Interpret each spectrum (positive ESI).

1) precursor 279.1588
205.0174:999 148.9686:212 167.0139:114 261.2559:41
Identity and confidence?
Best ion formula, uncertain: C16H23O4+. Much of the strong signal is not assigned to this ion. Observed at 11.7 min.

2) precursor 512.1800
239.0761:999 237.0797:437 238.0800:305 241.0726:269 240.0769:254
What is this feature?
Unassigned. Observed at 12.1 min.

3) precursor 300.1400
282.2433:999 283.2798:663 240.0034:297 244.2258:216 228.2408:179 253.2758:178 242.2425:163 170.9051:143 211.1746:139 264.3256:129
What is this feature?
No confident match or formula. Observed at 12.5 min.

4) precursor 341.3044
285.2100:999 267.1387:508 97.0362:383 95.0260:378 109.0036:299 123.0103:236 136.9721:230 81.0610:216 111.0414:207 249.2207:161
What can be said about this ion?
Best ion formula, uncertain: C21H41O3+. This scan alone may not settle the call. Much of the strong signal is not assigned to this ion. Observed at 11.8 min.

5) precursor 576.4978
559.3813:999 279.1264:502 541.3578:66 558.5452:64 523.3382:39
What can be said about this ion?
Composition C36H66NO4+; not identified further. This scan alone may not settle the call. Much of the strong signal is not assigned to this ion. Observed at 11.6 min.

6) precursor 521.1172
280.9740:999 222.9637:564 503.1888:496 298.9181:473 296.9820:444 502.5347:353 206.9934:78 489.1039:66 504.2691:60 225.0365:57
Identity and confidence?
Reads as siloxane background ion. This scan alone may not settle the call. Observed at 12.2 min.

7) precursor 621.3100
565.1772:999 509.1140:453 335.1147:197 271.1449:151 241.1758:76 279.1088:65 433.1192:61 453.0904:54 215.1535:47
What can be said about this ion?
Composition C33H51O7P2+; not identified further. This scan alone may not settle the call. Much of the strong signal is not assigned to this ion. Observed at 12.2 min.

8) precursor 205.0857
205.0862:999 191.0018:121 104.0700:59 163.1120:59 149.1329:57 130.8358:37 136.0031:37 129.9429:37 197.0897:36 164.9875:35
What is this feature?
Best ion formula, uncertain: C12H13O3+. This scan alone may not settle the call. Observed at 12.1 min.

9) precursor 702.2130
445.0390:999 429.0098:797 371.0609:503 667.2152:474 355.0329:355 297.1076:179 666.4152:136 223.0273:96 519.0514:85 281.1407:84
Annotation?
Reads as siloxane background ion. This scan alone may not settle the call. Observed at 12.0 min.

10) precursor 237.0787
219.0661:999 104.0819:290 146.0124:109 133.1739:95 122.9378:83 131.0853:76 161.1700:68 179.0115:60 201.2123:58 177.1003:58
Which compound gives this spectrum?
Best ion formula, uncertain: C12H14ClN2O+. Observed at 12.2 min.

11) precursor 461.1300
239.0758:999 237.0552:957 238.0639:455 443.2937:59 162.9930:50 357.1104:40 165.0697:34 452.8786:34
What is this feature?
Candidate ion formulas, none certain: C21H25N4O4S2+ 0.50. Top candidate: [M+H]+ of C21H24N4O4S2. If C21H25N4O4S2+: main product ions: 357.1104 C19H21N2OS2+, 238.0639 C10H12N3O2S+, 237.0552 C15H9O3+. Observed at 12.2 min.

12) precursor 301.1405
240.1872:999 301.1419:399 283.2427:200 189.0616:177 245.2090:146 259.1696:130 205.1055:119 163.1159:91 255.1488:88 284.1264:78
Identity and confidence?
Composition C16H22NaO4+; not identified further. This scan alone may not settle the call. Much of the strong signal is not assigned to this ion. Observed at 12.0 min.

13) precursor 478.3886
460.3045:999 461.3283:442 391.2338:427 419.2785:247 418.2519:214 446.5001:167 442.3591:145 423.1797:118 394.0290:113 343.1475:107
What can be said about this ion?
Best ion formula, uncertain: C29H52NO4+. Much of the strong signal is not assigned to this ion. Observed at 11.6 min.

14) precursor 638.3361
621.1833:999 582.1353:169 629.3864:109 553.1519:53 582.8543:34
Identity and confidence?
Best ion formula, uncertain: C33H54NO7P2+. Another ion of the same compound would help confirm this. Much of the strong signal is not assigned to this ion. Observed at 12.1 min.

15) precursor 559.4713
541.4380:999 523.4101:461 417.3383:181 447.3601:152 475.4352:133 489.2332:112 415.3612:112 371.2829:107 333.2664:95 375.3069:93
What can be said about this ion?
Best ion formula, uncertain: C36H63O4+. This scan alone may not settle the call. Much of the strong signal is not assigned to this ion. Observed at 11.6 min.

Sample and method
Species: Homo sapiens
Instrument: LTQ Velos ETD
Study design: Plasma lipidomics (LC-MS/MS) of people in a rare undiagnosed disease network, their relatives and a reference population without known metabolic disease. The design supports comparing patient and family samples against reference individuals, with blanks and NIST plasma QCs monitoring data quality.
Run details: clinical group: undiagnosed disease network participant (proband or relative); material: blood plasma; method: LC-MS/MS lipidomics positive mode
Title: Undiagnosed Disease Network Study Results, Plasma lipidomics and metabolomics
